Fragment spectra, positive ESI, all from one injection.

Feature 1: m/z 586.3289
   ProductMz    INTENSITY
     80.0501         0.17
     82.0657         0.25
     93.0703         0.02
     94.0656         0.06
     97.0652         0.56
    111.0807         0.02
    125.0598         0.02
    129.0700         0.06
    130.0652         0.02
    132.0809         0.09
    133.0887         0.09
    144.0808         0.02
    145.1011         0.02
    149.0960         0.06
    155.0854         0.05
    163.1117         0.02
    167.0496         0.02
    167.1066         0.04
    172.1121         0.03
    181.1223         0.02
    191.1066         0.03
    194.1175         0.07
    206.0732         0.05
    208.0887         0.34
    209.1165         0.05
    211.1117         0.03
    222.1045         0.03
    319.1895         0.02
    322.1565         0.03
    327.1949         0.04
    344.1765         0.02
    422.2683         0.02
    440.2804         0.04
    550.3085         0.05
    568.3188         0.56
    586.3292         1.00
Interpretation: Neutral losses: H2O to 568.3188. Small ions: 172.1121 C12H14N+, 132.0809 C9H10N+, 129.0700 C10H9+, 97.0652 C6H9O+, 94.0656 C6H8N+, 82.0657 C5H8N+, 80.0501 C5H6N+. It comes off at 10.5 min.

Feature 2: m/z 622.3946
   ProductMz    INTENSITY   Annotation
     79.0549         0.06      C6H7+
     80.0501         0.32     C5H6N+
     81.0707         0.10      C6H9+
     82.0657         0.47     C5H8N+
     91.0547         0.09      C7H7+
     93.0704         0.10      C7H9+
     94.0656         0.07     C6H8N+
     95.0861         0.09     C7H11+
     97.0653         1.00     C6H9O+
    105.0703         0.08      C8H9+
    107.0859         0.11     C8H11+
    119.0859         0.08     C9H11+
    121.1015         0.07     C9H13+
    129.0701         0.09     C10H9+
    131.0859         0.08    C10H11+
    132.0806         0.12    C9H10N+
    133.0891         0.11   C9H11N+•
    133.1014         0.08    C10H13+
    143.0860         0.06    C11H11+
    145.1016         0.08
    149.0961         0.13   C10H13O+
    157.1008         0.06    C12H13+
    163.1123         0.06   C11H15O+
    167.1069         0.08  C10H15O2+
    184.0734         0.29  C9H12O4+•
    194.1180         0.12 C11H16NO2+
    208.0886         0.33  C15H12O+•
    210.0857         0.15
    518.3834         0.10
    566.3038         0.07
    568.3165         0.24
    578.4080         0.11 C33H56NO7+ loss of CO2
    584.3145         0.14
    586.3243         0.33
    604.2855         0.34
    622.3939         0.70  precursor
Interpretation: Ion formula probably C34H56NO9+. This scan alone may not settle the call. It comes off at 10.5 min.

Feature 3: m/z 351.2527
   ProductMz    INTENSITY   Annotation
     79.0549         0.22      C6H7+
     81.0704         0.32      C6H9+
     91.0547         0.31      C7H7+
     93.0704         0.32      C7H9+
     95.0860         0.34     C7H11+
    105.0702         0.41      C8H9+
    107.0858         0.29     C8H11+
    109.1015         0.35     C8H13+
    117.0702         0.17      C9H9+
    119.0858         0.52     C9H11+
    121.1014         0.45     C9H13+
    131.0856         0.26    C10H11+
    133.1013         0.48    C10H13+
    135.1170         0.25    C10H15+
    143.0856         0.21    C11H11+
    145.1012         0.27
    147.1168         0.42    C11H15+
    149.1326         0.21    C11H17+
    157.1013         0.32    C12H13+
    159.1169         0.35    C12H15+
    161.1325         0.74    C12H17+
    163.1482         0.14    C12H19+
    171.1168         0.49    C13H15+
    173.1325         0.33    C13H17+
    175.1482         0.47    C13H19+
    185.1325         0.33    C14H17+
    195.1168         0.13
    197.1326         0.25
    199.1120         0.23
    199.1480         0.18
    213.1636         0.26
    231.2106         0.16    C17H27+
    241.1948         0.67    C18H25+
    255.1742         0.30 C18H23O+ loss of C3H12O3
    259.2055         1.00 C18H27O+ loss of C3H8O3
    351.2533         0.62  precursor
Interpretation: Likely the lipid MG 18:4 (C21H34O4, [M+H]+). It comes off at 10.5 min.

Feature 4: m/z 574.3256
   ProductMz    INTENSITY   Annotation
     81.0705         0.12      C6H9+
     83.0861         0.09     C6H11+
     85.1018         0.09     C6H13+
     93.0704         0.01
     95.0860         0.19     C7H11+
     97.1016         0.06     C7H13+
     99.0443         0.01
    107.0859         0.01
    109.0288         0.02
    109.1015         0.12     C8H13+
    111.1171         0.02
    113.0965         0.01
    121.1013         0.01
    123.1170         0.06     C9H15+
    125.1325         0.02
    127.0392         0.02
    137.1325         0.04
    151.1483         0.02
    156.1022         0.01
    165.1641         0.01
    184.0738         0.01
    191.0009         0.02
    210.1850         0.04
    221.2264         0.02
    238.1796         0.02
    239.2369         0.21   C16H31O+
    257.2476         0.06  C16H33O2+
    284.2221         0.02
    313.2736         1.00  C19H37O3+
    331.2842         0.10
    444.3477         0.02
    500.3726         0.01
    518.3843         0.04
    536.3947         0.49
    538.4012         0.11
    539.2886         0.02
Interpretation: Tentatively the lipid SQMG 16:0 (C25H48O11S, [M+NH4]+). It comes off at 10.5 min.

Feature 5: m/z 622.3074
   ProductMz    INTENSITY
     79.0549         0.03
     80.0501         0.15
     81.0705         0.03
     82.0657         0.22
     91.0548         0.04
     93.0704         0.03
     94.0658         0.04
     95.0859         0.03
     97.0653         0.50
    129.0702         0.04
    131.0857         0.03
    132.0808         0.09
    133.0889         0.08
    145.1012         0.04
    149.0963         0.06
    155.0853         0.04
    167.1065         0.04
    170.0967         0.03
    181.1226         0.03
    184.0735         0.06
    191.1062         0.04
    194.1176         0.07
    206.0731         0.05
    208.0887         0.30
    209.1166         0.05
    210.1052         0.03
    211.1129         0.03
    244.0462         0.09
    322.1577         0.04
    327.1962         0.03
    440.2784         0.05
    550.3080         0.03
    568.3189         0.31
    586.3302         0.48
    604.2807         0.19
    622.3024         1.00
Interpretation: Small ions: 170.0967 C12H12N+, 149.0963 C10H13O+, 132.0808 C9H10N+, 131.0857 C10H11+, 129.0702 C10H9+, 97.0653 C6H9O+, 95.0859 C7H11+, 94.0658 C6H8N+, 93.0704 C7H9+, 91.0548 C7H7+, 82.0657 C5H8N+, 81.0705 C6H9+, 80.0501 C5H6N+, 79.0549 C6H7+. It comes off at 10.6 min.

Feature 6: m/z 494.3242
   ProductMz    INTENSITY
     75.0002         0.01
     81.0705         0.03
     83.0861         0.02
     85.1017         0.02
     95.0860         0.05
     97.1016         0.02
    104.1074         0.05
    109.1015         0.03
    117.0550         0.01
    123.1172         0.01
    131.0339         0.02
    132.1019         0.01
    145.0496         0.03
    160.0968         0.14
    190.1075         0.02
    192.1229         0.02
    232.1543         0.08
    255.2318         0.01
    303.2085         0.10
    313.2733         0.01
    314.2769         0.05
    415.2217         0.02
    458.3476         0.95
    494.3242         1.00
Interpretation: Small ions: 160.0968 C7H14NO3+, 104.1074 C5H14NO+, 95.0860 C7H11+. It comes off at 10.6 min.

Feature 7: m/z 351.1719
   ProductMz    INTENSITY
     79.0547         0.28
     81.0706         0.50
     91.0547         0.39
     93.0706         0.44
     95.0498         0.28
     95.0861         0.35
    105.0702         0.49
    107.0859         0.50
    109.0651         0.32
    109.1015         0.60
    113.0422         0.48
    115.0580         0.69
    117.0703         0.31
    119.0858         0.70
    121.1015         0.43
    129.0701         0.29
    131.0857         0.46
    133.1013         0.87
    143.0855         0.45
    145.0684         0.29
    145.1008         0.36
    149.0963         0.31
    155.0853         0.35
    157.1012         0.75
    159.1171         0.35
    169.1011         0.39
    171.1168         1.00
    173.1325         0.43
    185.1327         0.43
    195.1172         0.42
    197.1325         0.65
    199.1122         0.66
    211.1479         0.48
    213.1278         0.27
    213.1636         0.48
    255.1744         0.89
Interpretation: Small ions: 173.1325 C13H17+, 171.1168 C13H15+, 159.1171 C12H15+, 157.1012 C12H13+, 149.0963 C10H13O+, 143.0855 C11H11+, 133.1013 C10H13+, 131.0857 C10H11+, 129.0701 C10H9+, 121.1015 C9H13+, 119.0858 C9H11+, 117.0703 C9H9+, 109.1015 C8H13+, 109.0651 C7H9O+, 107.0859 C8H11+, 105.0702 C8H9+, 95.0861 C7H11+, 95.0498 C6H7O+, 93.0706 C7H9+, 91.0547 C7H7+, 79.0547 C6H7+. Often a marker: 91.0547 (benzyl or tropylium); isomers are possible. Tentative formulas, best first: C19H28O4P+ 0.19. It comes off at 10.6 min.

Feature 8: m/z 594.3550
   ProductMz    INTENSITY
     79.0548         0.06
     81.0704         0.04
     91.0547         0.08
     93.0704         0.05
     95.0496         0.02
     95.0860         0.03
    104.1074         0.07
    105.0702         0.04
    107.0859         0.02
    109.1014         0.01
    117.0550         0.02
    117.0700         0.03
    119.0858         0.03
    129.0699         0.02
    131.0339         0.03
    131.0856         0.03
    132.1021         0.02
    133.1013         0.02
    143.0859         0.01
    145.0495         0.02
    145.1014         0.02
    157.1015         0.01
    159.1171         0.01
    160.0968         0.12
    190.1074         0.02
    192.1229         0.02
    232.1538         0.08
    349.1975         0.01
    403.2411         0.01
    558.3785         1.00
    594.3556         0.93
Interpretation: Ion formula probably C34H53KNO5+. This ion alone may not settle the call. It comes off at 10.6 min.

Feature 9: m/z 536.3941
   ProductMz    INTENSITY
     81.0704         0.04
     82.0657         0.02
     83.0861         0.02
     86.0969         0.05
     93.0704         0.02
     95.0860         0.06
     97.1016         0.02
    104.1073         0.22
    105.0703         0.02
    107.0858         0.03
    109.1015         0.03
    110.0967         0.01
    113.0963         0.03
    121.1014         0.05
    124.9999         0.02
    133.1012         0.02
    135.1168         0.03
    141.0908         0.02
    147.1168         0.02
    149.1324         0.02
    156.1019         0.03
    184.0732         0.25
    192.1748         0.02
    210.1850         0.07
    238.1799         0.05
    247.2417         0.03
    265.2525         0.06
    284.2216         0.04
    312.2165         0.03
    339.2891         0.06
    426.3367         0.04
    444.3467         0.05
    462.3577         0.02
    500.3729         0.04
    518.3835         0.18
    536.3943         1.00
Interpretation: Small ions: 156.1019 C8H14NO2+, 149.1324 C11H17+, 147.1168 C11H15+, 135.1168 C10H15+, 133.1012 C10H13+, 121.1014 C9H13+, 113.0963 C7H13O+, 110.0967 C7H12N+, 109.1015 C8H13+, 107.0858 C8H11+, 105.0703 C8H9+, 104.1073 C5H14NO+, 97.1016 C7H13+, 95.0860 C7H11+, 93.0704 C7H9+, 86.0969 C5H12N+, 83.0861 C6H11+, 82.0657 C5H8N+, 81.0704 C6H9+. Often a marker: 104.1073 (choline); isomers are possible. It comes off at 10.6 min.

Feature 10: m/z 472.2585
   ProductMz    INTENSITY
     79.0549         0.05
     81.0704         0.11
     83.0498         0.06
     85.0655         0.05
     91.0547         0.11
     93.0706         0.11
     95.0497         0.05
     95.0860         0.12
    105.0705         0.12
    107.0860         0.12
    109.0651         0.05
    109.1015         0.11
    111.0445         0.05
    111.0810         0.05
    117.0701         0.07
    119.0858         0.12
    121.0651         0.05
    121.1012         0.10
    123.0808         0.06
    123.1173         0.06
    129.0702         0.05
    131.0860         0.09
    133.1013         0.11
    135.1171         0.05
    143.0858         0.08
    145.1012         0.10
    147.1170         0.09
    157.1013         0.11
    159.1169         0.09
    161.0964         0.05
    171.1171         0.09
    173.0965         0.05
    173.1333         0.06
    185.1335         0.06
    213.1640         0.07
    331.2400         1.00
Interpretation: Neutral losses: C2H8NO4P to 331.2400. Small ions: 173.1333 C13H17+, 171.1171 C13H15+, 159.1169 C12H15+, 157.1013 C12H13+, 147.1170 C11H15+, 143.0858 C11H11+, 135.1171 C10H15+, 133.1013 C10H13+, 131.0860 C10H11+, 129.0702 C10H9+, 123.1173 C9H15+, 123.0808 C8H11O+, 121.1012 C9H13+, 121.0651 C8H9O+, 119.0858 C9H11+, 117.0701 C9H9+, 111.0445 C6H7O2+, 109.1015 C8H13+, 109.0651 C7H9O+, 107.0860 C8H11+, 105.0705 C8H9+, 95.0860 C7H11+, 95.0497 C6H7O+, 93.0706 C7H9+, 91.0547 C7H7+, 85.0655 C5H9O+, 83.0498 C5H7O+, 81.0704 C6H9+, 79.0549 C6H7+. Tentative formulas, best first: C20H44NO7P2+ 0.49. It comes off at 10.6 min.

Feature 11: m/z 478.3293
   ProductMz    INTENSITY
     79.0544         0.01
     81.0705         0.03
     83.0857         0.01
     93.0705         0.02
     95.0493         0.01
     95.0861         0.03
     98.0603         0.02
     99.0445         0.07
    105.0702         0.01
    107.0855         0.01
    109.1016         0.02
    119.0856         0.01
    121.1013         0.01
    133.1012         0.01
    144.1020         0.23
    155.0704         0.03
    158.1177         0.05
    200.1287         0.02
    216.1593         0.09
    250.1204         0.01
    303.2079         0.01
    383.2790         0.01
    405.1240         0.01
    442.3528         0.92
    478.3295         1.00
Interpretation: Ion formula probably C24H49NO6P+. This spectrum alone may not be enough to confirm it. It comes off at 10.6 min.

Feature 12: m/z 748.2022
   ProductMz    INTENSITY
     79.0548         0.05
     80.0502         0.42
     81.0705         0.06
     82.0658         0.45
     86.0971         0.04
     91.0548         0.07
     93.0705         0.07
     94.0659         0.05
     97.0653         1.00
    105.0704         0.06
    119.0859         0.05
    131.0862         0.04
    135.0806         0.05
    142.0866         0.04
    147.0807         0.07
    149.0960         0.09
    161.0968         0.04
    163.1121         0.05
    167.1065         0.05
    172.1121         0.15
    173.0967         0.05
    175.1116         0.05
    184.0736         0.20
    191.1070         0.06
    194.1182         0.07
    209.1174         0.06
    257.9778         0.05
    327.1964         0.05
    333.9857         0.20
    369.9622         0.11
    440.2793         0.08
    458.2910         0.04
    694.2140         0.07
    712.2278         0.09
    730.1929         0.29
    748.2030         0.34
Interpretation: Neutral losses: H2O to 730.1929. Small ions: 172.1121 C12H14N+, 105.0704 C8H9+, 97.0653 C6H9O+, 93.0705 C7H9+, 91.0548 C7H7+, 82.0658 C5H8N+, 81.0705 C6H9+, 80.0502 C5H6N+. Tentative formulas, best first: C32H40ClFNO16+ 0.34. It comes off at 10.6 min.

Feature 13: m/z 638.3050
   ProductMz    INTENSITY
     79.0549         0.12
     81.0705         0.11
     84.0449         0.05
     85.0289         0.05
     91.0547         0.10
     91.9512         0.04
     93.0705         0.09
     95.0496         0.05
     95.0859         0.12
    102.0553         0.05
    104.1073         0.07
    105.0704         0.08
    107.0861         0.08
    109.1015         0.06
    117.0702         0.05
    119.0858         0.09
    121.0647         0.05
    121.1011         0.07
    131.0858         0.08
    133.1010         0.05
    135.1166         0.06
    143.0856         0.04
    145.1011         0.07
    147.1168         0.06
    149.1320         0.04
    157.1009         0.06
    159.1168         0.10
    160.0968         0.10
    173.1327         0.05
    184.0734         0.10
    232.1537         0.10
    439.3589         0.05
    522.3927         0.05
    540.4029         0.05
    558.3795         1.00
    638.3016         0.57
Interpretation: Small ions: 160.0968 C7H14NO3+, 159.1168 C12H15+, 147.1168 C11H15+, 131.0858 C10H11+, 121.1011 C9H13+, 121.0647 C8H9O+, 119.0858 C9H11+, 109.1015 C8H13+, 107.0861 C8H11+, 105.0704 C8H9+, 104.1073 C5H14NO+, 102.0553 C4H8NO2+, 95.0859 C7H11+, 93.0705 C7H9+, 91.0547 C7H7+, 84.0449 C4H6NO+, 81.0705 C6H9+, 79.0549 C6H7+. It comes off at 10.6 min.

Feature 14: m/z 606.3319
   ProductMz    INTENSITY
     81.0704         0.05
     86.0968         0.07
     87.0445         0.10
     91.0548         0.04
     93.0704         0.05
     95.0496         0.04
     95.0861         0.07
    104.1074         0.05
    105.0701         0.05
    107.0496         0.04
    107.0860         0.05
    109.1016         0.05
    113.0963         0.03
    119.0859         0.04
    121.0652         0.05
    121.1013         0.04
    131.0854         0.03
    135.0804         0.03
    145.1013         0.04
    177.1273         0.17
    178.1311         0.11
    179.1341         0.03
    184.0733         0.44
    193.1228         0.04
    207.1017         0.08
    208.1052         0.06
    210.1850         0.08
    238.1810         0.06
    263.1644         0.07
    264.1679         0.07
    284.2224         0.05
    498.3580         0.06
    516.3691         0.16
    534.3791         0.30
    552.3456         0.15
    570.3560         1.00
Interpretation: Neutral losses: HCl to 570.3560. Small ions: 107.0860 C8H11+, 104.1074 C5H14NO+, 95.0861 C7H11+, 93.0704 C7H9+, 87.0445 C4H7O2+, 86.0968 C5H12N+, 81.0704 C6H9+. It comes off at 10.6 min.

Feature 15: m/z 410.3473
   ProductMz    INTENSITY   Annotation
     79.0549         0.04
     81.0705         0.07      C6H9+
     83.0496         0.03
     83.0860         0.04
     85.1017         0.17     C6H13+
     89.0603         1.00
     91.0550         0.04      C7H7+
     93.0705         0.04      C7H9+
     95.0494         0.04     C6H7O+
     95.0862         0.06     C7H11+
     97.0653         0.03
     97.1017         0.04     C7H13+
    105.0706         0.06      C8H9+
    107.0859         0.06     C8H11+
    109.0650         0.05     C7H9O+
    109.1013         0.04
    117.0911         0.03
    119.0858         0.05     C9H11+
    121.1017         0.06     C9H13+
    133.0861         0.58
    135.0803         0.03
    145.1013         0.07
    149.0963         0.05   C10H13O+
    151.0967         0.06   C6H15O4+
    157.1011         0.05    C12H13+
    169.1015         0.03
    171.1168         0.04
    177.1126         0.08
    185.0960         0.03
    187.1116         0.04
    191.1067         0.04
    195.1224         0.05   C8H19O5+
    239.1487         0.34  C10H23O6+
    239.1719         0.03
    312.2606         0.04
    393.3209         0.25
Interpretation: Tentatively 2-[2-[2-[2-(2-undecoxyethoxy)ethoxy]ethoxy]ethoxy]ethanol, CCCCCCCCCCCOCCOCCOCCOCCOCCO or a related isomer (C21H44O6, [M+NH4]+). It comes off at 10.6 min.
Ranked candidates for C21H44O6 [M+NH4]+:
  2-[2-[2-[2-(2-undecoxyethoxy)ethoxy]ethoxy]ethoxy]ethanol, CCCCCCCCCCCOCCOCCOCCOCCOCCO 62%
  CC(C)CCCCCCCCOCCOCCOCCOCCOCCO 5%
  something else 33%

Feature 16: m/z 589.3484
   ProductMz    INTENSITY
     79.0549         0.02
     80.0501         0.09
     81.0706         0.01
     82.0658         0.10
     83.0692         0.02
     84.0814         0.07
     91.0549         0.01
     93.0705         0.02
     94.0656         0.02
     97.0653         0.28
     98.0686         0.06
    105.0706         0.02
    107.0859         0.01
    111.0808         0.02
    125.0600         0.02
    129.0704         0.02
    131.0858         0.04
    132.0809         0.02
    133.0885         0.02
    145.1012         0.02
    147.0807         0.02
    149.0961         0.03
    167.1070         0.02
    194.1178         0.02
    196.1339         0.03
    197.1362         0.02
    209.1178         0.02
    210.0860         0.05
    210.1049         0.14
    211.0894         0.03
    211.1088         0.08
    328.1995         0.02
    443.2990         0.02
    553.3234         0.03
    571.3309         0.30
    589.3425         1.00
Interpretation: Small ions: 167.1070 C10H15O2+, 149.0961 C10H13O+, 132.0809 C9H10N+, 131.0858 C10H11+, 129.0704 C10H9+, 125.0600 C7H9O2+, 111.0808 C7H11O+, 105.0706 C8H9+, 97.0653 C6H9O+, 94.0656 C6H8N+, 93.0705 C7H9+, 84.0814 C5H10N+, 82.0658 C5H8N+, 80.0501 C5H6N+. Often a marker: 84.0814 (lysine or pipecolate immonium); isomers are possible. It comes off at 10.6 min.

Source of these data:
Source given for the study: environmental samples
Mass spectrometer: Q Exactive
Preparation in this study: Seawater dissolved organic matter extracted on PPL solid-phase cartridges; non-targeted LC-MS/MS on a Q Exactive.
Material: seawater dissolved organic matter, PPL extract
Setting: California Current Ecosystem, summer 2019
Extract: PPL solid-phase extraction
Data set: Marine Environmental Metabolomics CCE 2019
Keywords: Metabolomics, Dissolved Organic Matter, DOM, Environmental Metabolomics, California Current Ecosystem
